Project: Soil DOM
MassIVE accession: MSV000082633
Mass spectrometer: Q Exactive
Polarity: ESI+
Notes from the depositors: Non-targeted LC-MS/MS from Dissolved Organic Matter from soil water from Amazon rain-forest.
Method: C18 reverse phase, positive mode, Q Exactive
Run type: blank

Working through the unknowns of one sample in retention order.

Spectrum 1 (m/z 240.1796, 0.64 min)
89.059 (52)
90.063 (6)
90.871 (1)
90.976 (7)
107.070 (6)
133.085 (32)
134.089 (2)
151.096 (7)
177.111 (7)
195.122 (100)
Likely 3,6,9,12-Tetraoxatetradecan-1-ol, CCOCCOCCOCCOCCO (C10H22O5, [M+NH4]+). Likely class: Organooxygen compounds. (p = 0.73).
Candidates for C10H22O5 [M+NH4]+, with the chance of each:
- 3,6,9,12-Tetraoxatetradecan-1-ol, CCOCCOCCOCCOCCO 73%
- other 27%
Peak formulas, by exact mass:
- 195.122: C8H19O5+
- 177.111: C8H17O4+
- 151.096: C6H15O4+ (piece *OCCOCCOCCO)
- 107.070: C4H11O3+ (piece *OCCOCCO)
- 89.059: C4H9O2+

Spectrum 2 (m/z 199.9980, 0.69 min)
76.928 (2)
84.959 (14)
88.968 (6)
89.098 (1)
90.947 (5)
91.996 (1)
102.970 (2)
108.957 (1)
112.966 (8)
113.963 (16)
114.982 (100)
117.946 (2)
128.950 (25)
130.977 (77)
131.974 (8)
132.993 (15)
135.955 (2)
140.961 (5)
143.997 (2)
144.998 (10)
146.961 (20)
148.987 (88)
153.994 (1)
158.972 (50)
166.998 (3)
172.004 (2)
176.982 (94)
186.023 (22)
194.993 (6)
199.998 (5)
Likely inorganic or metal-containing ion. (p = 0.65)

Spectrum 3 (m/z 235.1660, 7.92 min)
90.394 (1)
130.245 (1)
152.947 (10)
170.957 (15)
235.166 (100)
Likely inorganic or metal-containing ion. (p = 0.80)

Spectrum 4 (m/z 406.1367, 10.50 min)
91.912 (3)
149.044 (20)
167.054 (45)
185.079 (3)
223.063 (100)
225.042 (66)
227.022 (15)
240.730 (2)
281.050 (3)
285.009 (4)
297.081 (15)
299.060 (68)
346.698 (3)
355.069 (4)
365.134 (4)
Likely siloxane background ion. (p = 0.95)

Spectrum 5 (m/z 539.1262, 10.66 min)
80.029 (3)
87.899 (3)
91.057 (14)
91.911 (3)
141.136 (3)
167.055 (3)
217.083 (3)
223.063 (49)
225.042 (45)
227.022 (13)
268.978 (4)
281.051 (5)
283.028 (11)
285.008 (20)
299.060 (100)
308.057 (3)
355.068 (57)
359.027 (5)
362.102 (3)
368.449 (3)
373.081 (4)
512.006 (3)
Likely siloxane background ion. (p = 0.95)

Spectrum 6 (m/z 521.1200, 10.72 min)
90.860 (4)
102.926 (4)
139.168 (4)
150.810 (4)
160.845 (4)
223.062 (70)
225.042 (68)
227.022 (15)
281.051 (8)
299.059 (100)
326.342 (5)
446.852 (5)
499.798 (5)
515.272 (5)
Likely siloxane background ion. (p = 0.95)

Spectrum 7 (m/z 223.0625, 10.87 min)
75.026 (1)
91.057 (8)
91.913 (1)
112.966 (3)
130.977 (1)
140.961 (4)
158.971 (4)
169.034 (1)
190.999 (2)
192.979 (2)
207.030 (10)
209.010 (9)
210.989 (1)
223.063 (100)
Probably not a sample metabolite as such: chromium adduct ion, CrC7H18NO2Na+. (p = 0.59)

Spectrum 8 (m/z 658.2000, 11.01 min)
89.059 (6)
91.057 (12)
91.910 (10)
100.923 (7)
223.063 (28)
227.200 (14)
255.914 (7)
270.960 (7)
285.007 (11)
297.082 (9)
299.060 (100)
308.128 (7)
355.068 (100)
Likely siloxane background ion. (p = 0.95)
